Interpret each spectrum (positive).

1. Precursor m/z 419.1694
{"data": [[83.0854, 56, "C6H11+"], [95.0854, 53, "C7H11+"], [107.0489, 52, "C7H7O+"], [125.0960, 48, "C8H13O+"], [167.0701, 422, "C9H11O3+"], [173.0594, 58, "C11H9O2+"], [205.0857, 100, "C12H13O3+"], [213.1116, 94, "C11H17O4+"], [217.0857, 115, "C13H13O3+"], [247.0963, 99, "C14H15O4+"], [291.1014, 47, "C19H15O3+"], [315.0858, 498, "C17H15O6+"], [316.0895, 67], [330.1092, 999, "C18H18O6+•"], [331.1135, 151], [343.1172, 85, "C19H19O6+"], [351.1220, 97, "C21H19O5+"], [358.2216, 53], [369.1320, 51, "C21H21O6+"], [383.1484, 118, "C22H23O6+"], [385.1848, 71], [401.1578, 60, "C22H25O7+"]]}
-> Likely syringaresinol, COc1cc(C2OCC3C(c4cc(OC)c(O)c(OC)c4)OCC23)cc(OC)c1O or a close isomer (C22H26O8, [M+H]+). tR 4.1 min.
Ranked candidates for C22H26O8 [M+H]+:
  33% syringaresinol, COc1cc(C2OCC3C(c4cc(OC)c(O)c(OC)c4)OCC23)cc(OC)c1O
  67% other

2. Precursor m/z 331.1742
{"data": [[55.0545, 247, "C4H7+"], [69.0699, 245, "C5H9+"], [81.0698, 199, "C6H9+"], [83.0490, 270, "C5H7O+"], [87.0440, 314, "C4H7O2+"], [97.0647, 201, "C6H9O+"], [101.0596, 861, "C5H9O2+"], [111.0439, 806, "C6H7O2+"], [121.1010, 206, "C9H13+"], [125.0596, 203, "C7H9O2+"], [125.0959, 495, "C8H13O+"], [129.0544, 704, "C6H9O3+"], [139.1116, 205, "C9H15O+"], [143.0701, 368, "C7H11O3+"], [147.0650, 388, "C6H11O4+"], [149.0595, 232, "C9H9O2+"], [167.1065, 371, "C10H15O2+"], [185.0809, 227, "C9H13O4+"], [185.1170, 581, "C10H17O3+"], [269.0804, 185], [315.0858, 999], [316.0893, 528]]}
-> Ion formula probably C16H27O7+. Another ion of the same compound would help confirm this. tR 4.1 min.

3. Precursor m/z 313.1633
{"data": [[81.0698, 223, "C6H9+"], [91.0541, 292, "C7H7+"], [95.0854, 172, "C7H11+"], [97.0647, 271, "C6H9O+"], [97.1011, 281, "C7H13+"], [107.0854, 235, "C8H11+"], [111.0440, 188, "C6H7O2+"], [113.0596, 220, "C6H9O2+"], [121.1009, 213, "C9H13+"], [125.0596, 468, "C7H9O2+"], [125.0959, 999, "C8H13O+"], [139.1115, 218, "C9H15O+"], [151.0388, 569, "C8H7O3+"], [153.0906, 173, "C9H13O2+"], [155.1428, 377, "C10H19O+"], [167.1064, 472, "C10H15O2+"], [181.0857, 177, "C10H13O3+"], [185.1171, 364, "C10H17O3+"], [189.1119, 427, "C9H17O4+"], [277.1432, 229, "C16H21O4+"], [295.1569, 216], [313.1626, 863, "precursor"]]}
-> Ion C16H25O6+, likely [M+H]+ of C16H24O6; structure open. tR 4.1 min.

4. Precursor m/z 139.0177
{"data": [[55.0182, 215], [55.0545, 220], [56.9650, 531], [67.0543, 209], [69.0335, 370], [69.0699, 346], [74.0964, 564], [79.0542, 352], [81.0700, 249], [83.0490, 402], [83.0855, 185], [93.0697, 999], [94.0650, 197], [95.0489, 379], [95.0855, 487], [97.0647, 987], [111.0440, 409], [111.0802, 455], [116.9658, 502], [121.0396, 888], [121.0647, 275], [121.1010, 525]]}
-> Low-mass fragments fit 55.0545 C4H7+. No formula scored well. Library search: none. tR 4.1 min.

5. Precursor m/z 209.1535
{"data": [[55.0181, 378, "C3H3O+"], [71.0491, 312, "C4H7O+"], [81.0698, 298, "C6H9+"], [93.0698, 380, "C7H9+"], [95.0854, 399, "C7H11+"], [99.0440, 306, "C5H7O2+"], [107.0854, 361, "C8H11+"], [121.0647, 448, "C8H9O+"], [121.1010, 293, "C9H13+"], [123.0803, 332, "C8H11O+"], [125.0595, 287, "C7H9O2+"], [133.1010, 409, "C10H13+"], [135.1166, 283, "C10H15+"], [149.0232, 352], [149.0596, 670], [151.1115, 350, "C10H15O+"], [153.0909, 267, "C9H13O2+"], [163.1115, 331, "C11H15O+"], [177.0544, 673], [191.0700, 999], [191.1426, 267, "C13H19O+"], [209.1530, 613, "precursor"]]}
-> Composition C13H21O2+; not identified further. tR 4.1 min.

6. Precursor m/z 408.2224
{"data": [[83.0854, 99, "C6H11+"], [97.1011, 172, "C7H13+"], [101.0596, 96, "C5H9O2+"], [111.0439, 151, "C6H7O2+"], [125.0959, 323, "C8H13O+"], [129.0544, 118, "C6H9O3+"], [143.0701, 93, "C7H11O3+"], [171.1013, 97, "C9H15O3+"], [175.0964, 86, "C8H15O4+"], [185.0807, 91, "C9H13O4+"], [189.1119, 444, "C9H17O4+"], [199.0961, 94, "C10H15O4+"], [203.0911, 408, "C9H15O5+"], [213.1118, 280, "C11H17O4+"], [215.1275, 690, "C11H19O4+"], [217.1063, 86, "C10H17O5+"], [227.1274, 728, "C12H19O4+"], [231.1223, 104, "C11H19O5+"], [245.1380, 999, "C12H21O5+"], [246.1414, 85], [251.1249, 137], [373.1850, 518, "C18H29O8+"]]}
-> Ion formula probably C18H34NO9+. tR 4.1 min.

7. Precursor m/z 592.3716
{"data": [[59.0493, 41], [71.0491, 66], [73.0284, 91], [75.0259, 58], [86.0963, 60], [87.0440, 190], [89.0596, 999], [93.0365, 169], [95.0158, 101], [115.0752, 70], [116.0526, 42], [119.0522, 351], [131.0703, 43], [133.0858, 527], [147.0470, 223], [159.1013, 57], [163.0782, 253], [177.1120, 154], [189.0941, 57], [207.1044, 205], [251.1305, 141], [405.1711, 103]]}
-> Low-mass fragments fit 159.1013 C8H15O3+, 133.0858 C6H13O3+, 115.0752 C6H11O2+, 89.0596 C4H9O2+, 87.0440 C4H7O2+, 86.0963 C5H12N+, 73.0284 C3H5O2+, 71.0491 C4H7O+. Commonly read as 133.0858 (polyethylene glycol unit), 89.0596 (polyethylene glycol unit), though other structures fit. No formula scored well. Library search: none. tR 4.1 min.

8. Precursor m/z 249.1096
{"data": [[81.0698, 49, "C6H9+"], [83.0855, 34, "C6H11+"], [91.0543, 30, "C7H7+"], [93.0699, 45, "C7H9+"], [95.0855, 45, "C7H11+"], [105.0697, 35, "C8H9+"], [107.0854, 53, "C8H11+"], [109.0648, 43, "C7H9O+"], [119.0855, 35, "C9H11+"], [121.0648, 39, "C8H9O+"], [121.1013, 44, "C9H13+"], [133.1011, 50, "C10H13+"], [145.1009, 36, "C11H13+"], [147.1167, 34, "C11H15+"], [161.0958, 36, "C11H13O+"], [189.0902, 31, "C12H13O2+"], [189.1268, 44], [191.1065, 35, "C12H15O2+"], [203.1421, 33], [231.1014, 55], [231.1380, 86], [249.1097, 999, "precursor"]]}
-> Ion C12H18NaO4+, likely [M+Na]+ of C12H18O4; structure open. This scan alone may not settle the call. tR 4.1 min.

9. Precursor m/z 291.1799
{"data": [[69.0699, 215, "C5H9+"], [81.0698, 209, "C6H9+"], [83.0854, 145, "C6H11+"], [91.0540, 147, "C7H7+"], [93.0697, 119, "C7H9+"], [95.0854, 173, "C7H11+"], [97.0647, 195, "C6H9O+"], [97.1011, 158, "C7H13+"], [107.0854, 198, "C8H11+"], [115.0389, 170, "C5H7O3+"], [125.0959, 447, "C8H13O+"], [129.0908, 119, "C7H13O2+"], [135.1166, 679, "C10H15+"], [143.1065, 255, "C8H15O2+"], [153.1271, 486, "C10H17O+"], [173.1321, 188, "C13H17+"], [189.1122, 205, "C9H17O4+"], [191.1427, 181, "C13H19O+"], [209.1533, 290, "C13H21O2+"], [217.1431, 754, "C11H21O4+"], [255.1586, 999, "C14H23O4+"], [273.1690, 707, "C14H25O5+"]]}
-> A weak lead: MG 11:1;O2, C14H26O6, [M+H]+. tR 4.1 min.

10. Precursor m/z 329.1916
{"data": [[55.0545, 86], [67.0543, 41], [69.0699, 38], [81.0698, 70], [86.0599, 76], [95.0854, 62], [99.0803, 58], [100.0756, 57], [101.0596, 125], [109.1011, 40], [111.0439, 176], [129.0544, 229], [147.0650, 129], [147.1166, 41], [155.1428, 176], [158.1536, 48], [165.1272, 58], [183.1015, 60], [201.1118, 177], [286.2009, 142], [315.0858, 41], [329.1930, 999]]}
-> Low-mass fragments fit 165.1272 C11H17O+, 155.1428 C10H19O+, 147.1166 C11H15+, 147.0650 C6H11O4+, 129.0544 C6H9O3+, 111.0439 C6H7O2+, 109.1011 C8H13+, 101.0596 C5H9O2+, 100.0756 C5H10NO+, 99.0803 C6H11O+, 95.0854 C7H11+, 86.0599 C4H8NO+, 81.0698 C6H9+, 69.0699 C5H9+, 67.0543 C5H7+, 55.0545 C4H7+. No formula scored well. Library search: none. tR 4.1 min.

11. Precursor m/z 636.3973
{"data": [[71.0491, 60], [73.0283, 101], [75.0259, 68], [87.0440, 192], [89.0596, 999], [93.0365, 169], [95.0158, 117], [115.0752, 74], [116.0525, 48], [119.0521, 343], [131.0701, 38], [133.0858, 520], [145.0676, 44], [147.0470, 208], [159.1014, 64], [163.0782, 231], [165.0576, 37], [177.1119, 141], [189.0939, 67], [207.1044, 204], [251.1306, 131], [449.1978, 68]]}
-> Low-mass fragments fit 159.1014 C8H15O3+, 133.0858 C6H13O3+, 115.0752 C6H11O2+, 89.0596 C4H9O2+, 87.0440 C4H7O2+, 73.0283 C3H5O2+, 71.0491 C4H7O+. Commonly read as 133.0858 (polyethylene glycol unit), 89.0596 (polyethylene glycol unit), though other structures fit. No formula scored well. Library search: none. tR 4.1 min.

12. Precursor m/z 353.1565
{"data": [[81.0698, 19, "C6H9+"], [93.0697, 15, "C7H9+"], [95.0854, 22, "C7H11+"], [99.0440, 19, "C5H7O2+"], [101.0596, 30, "C5H9O2+"], [107.0854, 19, "C8H11+"], [109.1012, 12, "C8H13+"], [111.0802, 15, "C7H11O+"], [121.1009, 15, "C9H13+"], [123.0802, 16, "C8H11O+"], [125.0959, 18, "C8H13O+"], [133.1010, 15, "C10H13+"], [153.0909, 15, "C9H13O2+"], [165.0520, 59, "C7H10NaO3+"], [183.0626, 13, "C7H12NaO4+"], [189.0073, 12], [211.0938, 164, "C9H16NaO4+"], [317.2105, 13], [331.1062, 25], [335.1873, 16], [336.1403, 16], [353.1563, 999, "precursor"]]}
-> Ion formula probably C16H26NaO7+. tR 4.2 min.

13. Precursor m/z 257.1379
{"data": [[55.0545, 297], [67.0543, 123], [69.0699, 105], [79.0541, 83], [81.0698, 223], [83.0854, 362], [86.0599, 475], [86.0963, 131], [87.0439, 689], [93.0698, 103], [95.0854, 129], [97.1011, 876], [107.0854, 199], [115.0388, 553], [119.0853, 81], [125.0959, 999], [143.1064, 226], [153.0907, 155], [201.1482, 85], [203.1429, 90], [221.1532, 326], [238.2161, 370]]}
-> Neutral losses: C5H8O4 to 125.0959, C6H10O5 to 95.0854. Low-mass fragments fit 143.1064 C8H15O2+, 125.0959 C8H13O+, 119.0853 C9H11+, 115.0388 C5H7O3+, 107.0854 C8H11+, 97.1011 C7H13+, 95.0854 C7H11+, 93.0698 C7H9+, 87.0439 C4H7O2+, 86.0963 C5H12N+, 86.0599 C4H8NO+, 83.0854 C6H11+, 81.0698 C6H9+, 79.0541 C6H7+, 69.0699 C5H9+, 67.0543 C5H7+, 55.0545 C4H7+. No formula scored well. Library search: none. tR 4.2 min.

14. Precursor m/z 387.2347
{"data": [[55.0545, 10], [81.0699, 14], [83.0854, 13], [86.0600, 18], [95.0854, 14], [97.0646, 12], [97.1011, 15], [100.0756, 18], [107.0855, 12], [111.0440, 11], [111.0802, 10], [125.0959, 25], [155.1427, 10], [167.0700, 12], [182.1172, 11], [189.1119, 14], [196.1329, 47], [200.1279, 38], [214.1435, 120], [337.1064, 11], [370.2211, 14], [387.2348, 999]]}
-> Low-mass fragments fit 155.1427 C10H19O+, 125.0959 C8H13O+, 111.0802 C7H11O+, 111.0440 C6H7O2+, 107.0855 C8H11+, 100.0756 C5H10NO+, 97.1011 C7H13+, 97.0646 C6H9O+, 95.0854 C7H11+, 86.0600 C4H8NO+, 83.0854 C6H11+, 81.0699 C6H9+, 55.0545 C4H7+. No formula scored well. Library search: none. tR 4.2 min.

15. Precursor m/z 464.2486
{"data": [[93.0698, 56, "C7H9+"], [97.1010, 162, "C7H13+"], [107.0853, 59, "C8H11+"], [111.0803, 70, "C7H11O+"], [125.0596, 82, "C7H9O2+"], [125.0959, 323, "C8H13O+"], [139.0751, 579, "C8H11O2+"], [153.0908, 57, "C9H13O2+"], [167.0700, 690, "C9H11O3+"], [171.1013, 69, "C9H15O3+"], [185.0806, 180, "C9H13O4+"], [189.1119, 413, "C9H17O4+"], [227.1274, 789, "C12H19O4+"], [228.1307, 65], [241.1067, 184, "C12H17O5+"], [245.1379, 999, "C12H21O5+"], [246.1416, 71], [259.1171, 183, "C12H19O6+"], [299.1481, 60, "C15H23O6+"], [411.2007, 245, "C21H31O8+"], [429.2109, 545, "C21H33O9+"], [430.2142, 81]]}
-> Ion formula probably C21H38NO10+. tR 4.2 min.

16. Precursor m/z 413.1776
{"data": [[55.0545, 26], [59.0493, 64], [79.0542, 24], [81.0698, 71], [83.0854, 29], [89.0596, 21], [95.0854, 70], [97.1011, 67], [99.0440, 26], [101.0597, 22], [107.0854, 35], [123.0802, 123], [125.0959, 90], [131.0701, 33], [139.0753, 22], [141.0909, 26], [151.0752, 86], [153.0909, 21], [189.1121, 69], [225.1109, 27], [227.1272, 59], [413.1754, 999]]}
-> Low-mass fragments fit 141.0909 C8H13O2+, 139.0753 C8H11O2+, 131.0701 C6H11O3+, 125.0959 C8H13O+, 123.0802 C8H11O+, 107.0854 C8H11+, 101.0597 C5H9O2+, 99.0440 C5H7O2+, 97.1011 C7H13+, 95.0854 C7H11+, 89.0596 C4H9O2+, 83.0854 C6H11+, 81.0698 C6H9+, 79.0542 C6H7+, 59.0493 C3H7O+, 55.0545 C4H7+. Commonly read as 89.0596 (polyethylene glycol unit), though other structures fit. No formula scored well. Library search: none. tR 4.2 min.

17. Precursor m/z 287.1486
{"data": [[55.0545, 238, "C4H7+"], [57.0701, 107, "C4H9+"], [81.0698, 103, "C6H9+"], [85.0283, 202, "C4H5O2+"], [85.0647, 202, "C5H9O+"], [97.1011, 469, "C7H13+"], [100.0756, 107], [101.0596, 118, "C5H9O2+"], [109.1010, 128, "C8H13+"], [111.0439, 114, "C6H7O2+"], [113.0595, 421, "C6H9O2+"], [113.0959, 159, "C7H13O+"], [125.0959, 245, "C8H13O+"], [127.0388, 127, "C6H7O3+"], [129.0544, 103, "C6H9O3+"], [133.1010, 389, "C10H13+"], [143.1064, 120, "C8H15O2+"], [145.0493, 999, "C6H9O4+"], [151.1115, 315, "C10H15O+"], [169.1220, 160, "C10H17O2+"], [183.1741, 115], [287.1487, 760, "precursor"]]}
-> Ion C14H23O6+, likely [M+H]+ of C14H22O6; structure open. This scan alone may not settle the call. tR 4.2 min.

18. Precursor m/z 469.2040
{"data": [[87.0439, 5], [89.0596, 6], [97.1010, 15, "C7H13+"], [103.0388, 6], [107.0854, 6], [125.0959, 23, "C8H13O+"], [139.0752, 5], [189.1121, 26, "C9H17O4+"], [211.0935, 8, "C9H16NaO4+"], [215.1273, 30, "C11H19O4+"], [225.0729, 189, "C9H14NaO5+"], [226.0762, 11], [245.1378, 23, "C12H21O5+"], [267.1199, 28, "C12H20NaO5+"], [281.0990, 16, "C12H18NaO6+"], [451.1885, 5], [452.1880, 10], [469.2033, 999, "precursor"]]}
-> Ion C21H34NaO10+, likely [M+Na]+ of C21H34O10; structure open. tR 4.2 min.

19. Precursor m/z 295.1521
{"data": [[71.0491, 119, "C4H7O+"], [81.0698, 90, "C6H9+"], [83.0853, 94, "C6H11+"], [93.0698, 167, "C7H9+"], [95.0854, 151, "C7H11+"], [107.0854, 117, "C8H11+"], [111.0439, 259, "C6H7O2+"], [111.0803, 86, "C7H11O+"], [121.1010, 131, "C9H13+"], [125.0596, 231, "C7H9O2+"], [127.1116, 197, "C8H15O+"], [139.0751, 122, "C8H11O2+"], [139.1115, 87, "C9H15O+"], [155.1064, 111, "C9H15O2+"], [163.1115, 109, "C11H15O+"], [167.0701, 136, "C9H11O3+"], [167.1063, 86, "C10H15O2+"], [181.1219, 97, "C11H17O2+"], [191.1064, 131, "C12H15O2+"], [209.1169, 999, "C12H17O3+"], [277.1800, 146], [295.1516, 618, "precursor"]]}
-> Ion formula probably C14H24NaO5+. Another ion of the same compound would help confirm this. tR 4.2 min.

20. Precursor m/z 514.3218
{"data": [[87.0440, 21], [89.0596, 144, "C4H9O2+"], [97.1011, 35], [99.0439, 14], [107.0854, 15], [125.0959, 45, "C8H13O+"], [133.0858, 84, "C6H13O3+"], [177.1120, 19], [189.1119, 20], [197.1171, 20], [215.1275, 999, "C11H19O4+"], [216.1309, 63], [259.1536, 123, "C13H23O5+"], [303.1797, 102], [347.2058, 50], [367.1356, 14], [368.1389, 30], [391.2321, 28], [435.2585, 16], [479.2846, 107, "C23H43O10+"], [480.2881, 17], [497.2961, 20]]}
-> Ion C23H48NO11+, likely [M+NH4]+ of C23H44O11; structure open. tR 4.2 min.
Ranked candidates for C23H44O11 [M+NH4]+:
  15% O=C(O)CCCCCCCC(=O)OCCOCCOCCOCCOCCOCCOCCO (in silico)
  7% O=C(CCCCCCCC(=O)OCCOCCOCCOCCO)OCCOCCOCCO (in silico)
  78% other

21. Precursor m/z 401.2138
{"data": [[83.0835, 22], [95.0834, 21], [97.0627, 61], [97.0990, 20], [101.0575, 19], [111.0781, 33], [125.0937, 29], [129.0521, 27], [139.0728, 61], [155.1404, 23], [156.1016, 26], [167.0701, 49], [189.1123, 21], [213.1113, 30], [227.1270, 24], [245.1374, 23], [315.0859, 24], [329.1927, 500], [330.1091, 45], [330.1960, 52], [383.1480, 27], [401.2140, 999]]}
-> Low-mass fragments fit 156.1016 C8H14NO2+. Formula candidates: C18H34NaO8+ (67% of fragment height). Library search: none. tR 4.2 min.

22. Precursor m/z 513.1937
{"data": [[87.0439, 22, "C4H7O2+"], [89.0595, 60, "C4H9O2+"], [101.0596, 22, "C5H9O2+"], [111.0439, 28, "C6H7O2+"], [125.0960, 22, "C8H13O+"], [129.0543, 19, "C6H9O3+"], [133.0858, 32, "C6H13O3+"], [143.0700, 27, "C7H11O3+"], [169.0468, 82, "C6H10NaO4+"], [183.0626, 56, "C7H12NaO4+"], [185.0806, 47, "C9H13O4+"], [189.1116, 16, "C9H17O4+"], [199.0961, 21, "C10H15O4+"], [215.1274, 163, "C11H19O4+"], [259.1535, 16, "C13H23O5+"], [303.1806, 13, "C15H27O6+"], [353.1200, 131, "C15H22NaO8+"], [367.1356, 287, "C16H24NaO8+"], [368.1392, 28], [385.1454, 12, "C16H26NaO9+"], [479.2836, 16], [513.1920, 999, "precursor"]]}
-> Ion C22H34NaO12+, likely [M+Na]+ of C22H34O12; structure open. tR 4.2 min.

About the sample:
Source given for the study: built environment
Mass spectrometer: Q Exactive
Setting: research building
Surface location: stair_handrail
Material: metal surface swab
Method: C18 positive ESI Q Exactive Plus
Extract: 50% ethanol
Title: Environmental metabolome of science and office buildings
